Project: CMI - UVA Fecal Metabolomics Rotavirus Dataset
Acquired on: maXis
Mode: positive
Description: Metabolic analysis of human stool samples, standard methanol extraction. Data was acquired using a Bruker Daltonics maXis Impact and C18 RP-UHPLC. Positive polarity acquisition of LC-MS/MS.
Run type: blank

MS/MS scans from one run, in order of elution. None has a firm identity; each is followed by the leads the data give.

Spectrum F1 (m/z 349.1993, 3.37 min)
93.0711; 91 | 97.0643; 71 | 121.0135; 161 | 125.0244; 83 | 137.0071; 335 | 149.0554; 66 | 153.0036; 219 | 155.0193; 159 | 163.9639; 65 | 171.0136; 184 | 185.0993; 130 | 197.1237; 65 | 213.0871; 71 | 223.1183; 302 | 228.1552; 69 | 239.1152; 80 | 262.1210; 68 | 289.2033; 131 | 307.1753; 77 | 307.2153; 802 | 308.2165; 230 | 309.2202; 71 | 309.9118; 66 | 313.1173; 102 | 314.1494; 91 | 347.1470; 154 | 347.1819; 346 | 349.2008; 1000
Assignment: Fragments with one fitting formula: 125.0244 C6H5O3+.

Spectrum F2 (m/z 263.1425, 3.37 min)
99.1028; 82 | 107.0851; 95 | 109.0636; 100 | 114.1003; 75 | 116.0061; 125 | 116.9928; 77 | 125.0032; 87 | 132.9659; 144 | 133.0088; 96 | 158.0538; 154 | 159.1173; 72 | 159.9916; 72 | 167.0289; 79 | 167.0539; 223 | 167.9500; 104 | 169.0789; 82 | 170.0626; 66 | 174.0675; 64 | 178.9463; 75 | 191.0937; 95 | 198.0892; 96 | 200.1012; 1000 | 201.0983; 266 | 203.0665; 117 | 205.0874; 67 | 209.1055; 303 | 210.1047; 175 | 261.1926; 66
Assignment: Fragments with one fitting formula: 159.1173 C12H15+.

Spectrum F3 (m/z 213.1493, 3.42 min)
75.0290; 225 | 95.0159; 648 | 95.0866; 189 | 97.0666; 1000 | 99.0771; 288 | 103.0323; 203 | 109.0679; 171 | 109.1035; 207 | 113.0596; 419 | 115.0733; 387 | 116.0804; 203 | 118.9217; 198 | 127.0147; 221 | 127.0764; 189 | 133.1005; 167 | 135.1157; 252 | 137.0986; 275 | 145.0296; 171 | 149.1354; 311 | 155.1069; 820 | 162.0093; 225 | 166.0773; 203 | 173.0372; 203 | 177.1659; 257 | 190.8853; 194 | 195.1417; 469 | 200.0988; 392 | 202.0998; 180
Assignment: Composition C12H21O3+; not identified further. Some main peaks are unassigned, so the spectrum may be mixed.

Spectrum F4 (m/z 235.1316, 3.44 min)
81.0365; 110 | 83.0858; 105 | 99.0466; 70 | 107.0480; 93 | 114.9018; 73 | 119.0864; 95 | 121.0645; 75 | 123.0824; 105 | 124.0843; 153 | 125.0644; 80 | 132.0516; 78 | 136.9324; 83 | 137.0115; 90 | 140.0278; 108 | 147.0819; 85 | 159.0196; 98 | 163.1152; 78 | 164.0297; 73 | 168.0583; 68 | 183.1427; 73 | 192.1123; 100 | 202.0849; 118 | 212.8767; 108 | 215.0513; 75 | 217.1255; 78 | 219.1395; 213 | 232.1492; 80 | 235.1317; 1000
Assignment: Ion formula probably C12H20NaO3+. This ion alone may not settle the call.

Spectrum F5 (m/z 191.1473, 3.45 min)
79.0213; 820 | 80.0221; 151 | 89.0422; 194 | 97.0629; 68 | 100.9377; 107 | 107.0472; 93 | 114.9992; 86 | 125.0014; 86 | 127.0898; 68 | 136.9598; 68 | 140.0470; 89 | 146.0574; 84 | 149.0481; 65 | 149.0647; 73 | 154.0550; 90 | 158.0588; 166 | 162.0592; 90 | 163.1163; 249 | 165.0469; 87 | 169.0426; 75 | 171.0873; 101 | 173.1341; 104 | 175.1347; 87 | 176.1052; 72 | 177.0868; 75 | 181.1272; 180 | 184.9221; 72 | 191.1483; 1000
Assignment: Composition C10H23OS+; not identified further.

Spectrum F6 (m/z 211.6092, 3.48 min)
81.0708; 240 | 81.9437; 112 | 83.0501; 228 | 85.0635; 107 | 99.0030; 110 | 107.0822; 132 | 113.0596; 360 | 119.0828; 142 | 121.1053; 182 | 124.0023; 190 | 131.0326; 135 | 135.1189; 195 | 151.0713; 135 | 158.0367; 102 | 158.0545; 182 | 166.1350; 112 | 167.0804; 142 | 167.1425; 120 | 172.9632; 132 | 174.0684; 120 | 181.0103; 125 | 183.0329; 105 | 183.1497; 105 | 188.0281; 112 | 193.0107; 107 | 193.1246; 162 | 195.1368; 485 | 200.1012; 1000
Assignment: No confident match or formula.

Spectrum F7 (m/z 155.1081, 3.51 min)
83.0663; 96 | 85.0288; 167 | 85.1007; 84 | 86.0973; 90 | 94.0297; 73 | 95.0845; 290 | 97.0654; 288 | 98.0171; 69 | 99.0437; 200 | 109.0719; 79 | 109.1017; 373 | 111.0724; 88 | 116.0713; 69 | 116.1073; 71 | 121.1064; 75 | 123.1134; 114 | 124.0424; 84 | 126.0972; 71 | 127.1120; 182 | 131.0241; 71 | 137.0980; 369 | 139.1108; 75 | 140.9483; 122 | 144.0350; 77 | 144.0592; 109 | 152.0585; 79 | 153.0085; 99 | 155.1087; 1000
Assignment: Losses from the precursor: H2O to 137.0980, CO to 127.1120, CH2O2 to 109.1017. Fragments with one fitting formula: 109.1017 C8H13+, 97.0654 C6H9O+, 86.0973 C5H12N+, 85.1007 C6H13+, 85.0288 C4H5O2+. Often a marker: 86.0973 (leucine or isoleucine immonium); isomers are possible.

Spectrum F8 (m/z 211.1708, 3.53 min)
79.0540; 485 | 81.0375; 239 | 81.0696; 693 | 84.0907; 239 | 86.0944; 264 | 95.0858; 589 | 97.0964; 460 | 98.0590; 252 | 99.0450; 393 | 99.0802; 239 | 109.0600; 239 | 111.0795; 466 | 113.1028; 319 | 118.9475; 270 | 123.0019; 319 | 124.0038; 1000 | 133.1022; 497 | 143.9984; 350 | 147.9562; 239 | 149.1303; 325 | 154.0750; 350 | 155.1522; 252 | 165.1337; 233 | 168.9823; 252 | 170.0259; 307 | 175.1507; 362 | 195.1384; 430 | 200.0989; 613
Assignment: Losses from the precursor: 2 H2O to 175.1507. Fragments with one fitting formula: 99.0450 C5H7O2+, 95.0858 C7H11+, 81.0696 C6H9+, 79.0540 C6H7+.

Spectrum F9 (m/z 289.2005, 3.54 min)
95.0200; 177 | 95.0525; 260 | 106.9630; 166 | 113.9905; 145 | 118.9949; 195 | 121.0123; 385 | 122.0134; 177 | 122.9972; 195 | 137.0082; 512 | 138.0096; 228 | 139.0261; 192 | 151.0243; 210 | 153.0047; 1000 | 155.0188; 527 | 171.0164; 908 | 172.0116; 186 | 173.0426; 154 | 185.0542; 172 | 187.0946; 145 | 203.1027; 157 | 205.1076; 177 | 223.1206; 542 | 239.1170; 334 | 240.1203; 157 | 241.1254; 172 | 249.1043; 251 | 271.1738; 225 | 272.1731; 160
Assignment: Losses from the precursor: NH3 to 272.1731.

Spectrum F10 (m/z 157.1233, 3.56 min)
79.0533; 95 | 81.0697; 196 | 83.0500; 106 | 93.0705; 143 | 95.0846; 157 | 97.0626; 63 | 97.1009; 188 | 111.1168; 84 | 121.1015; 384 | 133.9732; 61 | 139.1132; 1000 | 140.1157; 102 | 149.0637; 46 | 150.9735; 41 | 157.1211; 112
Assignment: Ion formula probably C9H17O2+. This ion alone may not settle the call.

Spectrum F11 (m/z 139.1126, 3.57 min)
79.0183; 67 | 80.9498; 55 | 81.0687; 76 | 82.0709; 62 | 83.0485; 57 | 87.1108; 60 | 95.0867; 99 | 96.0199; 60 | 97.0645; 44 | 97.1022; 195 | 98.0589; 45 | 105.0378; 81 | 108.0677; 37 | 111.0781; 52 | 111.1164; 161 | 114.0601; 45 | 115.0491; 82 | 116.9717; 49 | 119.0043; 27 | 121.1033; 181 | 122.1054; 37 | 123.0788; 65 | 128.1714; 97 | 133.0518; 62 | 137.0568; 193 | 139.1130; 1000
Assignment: Composition C9H15O+; not identified further.

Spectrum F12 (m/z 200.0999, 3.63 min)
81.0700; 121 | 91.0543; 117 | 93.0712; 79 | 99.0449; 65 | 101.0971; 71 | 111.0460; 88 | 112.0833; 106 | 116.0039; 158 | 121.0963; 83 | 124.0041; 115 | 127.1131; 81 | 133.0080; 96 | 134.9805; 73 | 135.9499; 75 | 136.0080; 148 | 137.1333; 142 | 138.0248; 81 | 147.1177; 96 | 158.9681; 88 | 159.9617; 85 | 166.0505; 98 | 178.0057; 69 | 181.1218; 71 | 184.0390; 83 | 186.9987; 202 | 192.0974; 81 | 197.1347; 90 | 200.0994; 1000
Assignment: Unknown.

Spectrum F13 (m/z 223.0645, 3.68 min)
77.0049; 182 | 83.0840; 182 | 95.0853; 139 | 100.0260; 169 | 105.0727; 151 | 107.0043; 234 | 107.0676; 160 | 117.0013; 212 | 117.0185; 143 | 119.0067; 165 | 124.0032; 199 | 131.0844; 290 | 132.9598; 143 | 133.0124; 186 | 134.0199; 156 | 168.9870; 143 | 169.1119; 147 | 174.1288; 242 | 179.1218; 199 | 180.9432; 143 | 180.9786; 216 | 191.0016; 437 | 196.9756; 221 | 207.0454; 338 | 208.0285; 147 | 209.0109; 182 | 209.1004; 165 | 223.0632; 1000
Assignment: Fragments with one fitting formula: 95.0853 C7H11+.

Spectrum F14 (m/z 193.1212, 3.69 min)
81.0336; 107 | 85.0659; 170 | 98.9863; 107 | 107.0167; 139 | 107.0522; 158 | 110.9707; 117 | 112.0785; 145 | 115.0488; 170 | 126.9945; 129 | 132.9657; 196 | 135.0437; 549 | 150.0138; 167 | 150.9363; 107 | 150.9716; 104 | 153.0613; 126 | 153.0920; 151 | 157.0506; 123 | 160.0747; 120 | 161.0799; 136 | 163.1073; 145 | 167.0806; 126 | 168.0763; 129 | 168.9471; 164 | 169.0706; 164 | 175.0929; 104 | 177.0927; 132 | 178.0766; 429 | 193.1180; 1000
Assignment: Fragments with one fitting formula: 85.0659 C5H9O+.

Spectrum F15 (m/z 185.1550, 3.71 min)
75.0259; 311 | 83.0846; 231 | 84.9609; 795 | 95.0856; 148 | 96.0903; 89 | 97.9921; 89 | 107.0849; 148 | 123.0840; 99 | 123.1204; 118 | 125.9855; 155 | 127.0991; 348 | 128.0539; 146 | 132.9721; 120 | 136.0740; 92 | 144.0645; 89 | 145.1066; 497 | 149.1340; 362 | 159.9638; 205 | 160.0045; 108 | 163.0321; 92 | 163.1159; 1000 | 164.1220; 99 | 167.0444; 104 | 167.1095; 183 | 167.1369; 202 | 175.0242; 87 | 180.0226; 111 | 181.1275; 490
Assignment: Ion formula probably C11H21O2+. This scan alone may not settle the call. Some main peaks are unassigned, so the spectrum may be mixed.

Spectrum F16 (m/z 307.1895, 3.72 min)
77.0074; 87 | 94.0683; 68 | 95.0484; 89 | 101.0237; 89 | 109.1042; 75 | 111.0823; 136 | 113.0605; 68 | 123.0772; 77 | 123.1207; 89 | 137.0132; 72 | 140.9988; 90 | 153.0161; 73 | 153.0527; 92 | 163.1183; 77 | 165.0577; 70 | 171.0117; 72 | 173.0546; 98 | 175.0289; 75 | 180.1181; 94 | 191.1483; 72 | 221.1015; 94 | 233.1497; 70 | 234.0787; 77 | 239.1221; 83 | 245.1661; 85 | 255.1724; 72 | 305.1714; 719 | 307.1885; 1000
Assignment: Fragments with one fitting formula: 113.0605 C6H9O2+, 101.0237 C4H5O3+.

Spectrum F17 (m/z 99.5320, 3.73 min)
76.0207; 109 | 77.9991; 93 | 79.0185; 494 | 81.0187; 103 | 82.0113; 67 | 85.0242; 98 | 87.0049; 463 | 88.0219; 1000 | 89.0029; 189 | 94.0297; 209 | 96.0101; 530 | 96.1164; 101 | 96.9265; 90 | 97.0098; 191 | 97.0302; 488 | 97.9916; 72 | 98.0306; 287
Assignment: Unknown.

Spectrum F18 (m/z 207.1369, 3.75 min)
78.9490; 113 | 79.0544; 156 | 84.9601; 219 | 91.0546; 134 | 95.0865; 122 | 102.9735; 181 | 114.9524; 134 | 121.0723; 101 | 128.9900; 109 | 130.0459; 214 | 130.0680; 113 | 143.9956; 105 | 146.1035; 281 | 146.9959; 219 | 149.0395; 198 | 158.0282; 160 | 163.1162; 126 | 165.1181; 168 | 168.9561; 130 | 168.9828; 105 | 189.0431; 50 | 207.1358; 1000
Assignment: Ion formula probably C11H20NaO2+. This ion alone may not settle the call. Some main peaks are unassigned, so the spectrum may be mixed.

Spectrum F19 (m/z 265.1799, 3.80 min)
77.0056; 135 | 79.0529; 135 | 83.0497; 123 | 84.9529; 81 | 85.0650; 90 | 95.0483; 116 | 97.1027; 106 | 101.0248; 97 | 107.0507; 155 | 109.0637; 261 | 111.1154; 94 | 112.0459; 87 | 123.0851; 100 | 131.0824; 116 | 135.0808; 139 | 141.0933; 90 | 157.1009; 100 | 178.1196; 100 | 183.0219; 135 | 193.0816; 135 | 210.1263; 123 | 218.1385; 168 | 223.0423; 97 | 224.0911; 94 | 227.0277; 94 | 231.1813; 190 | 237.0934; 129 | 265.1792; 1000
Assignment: Fragments with one fitting formula: 83.0497 C5H7O+.
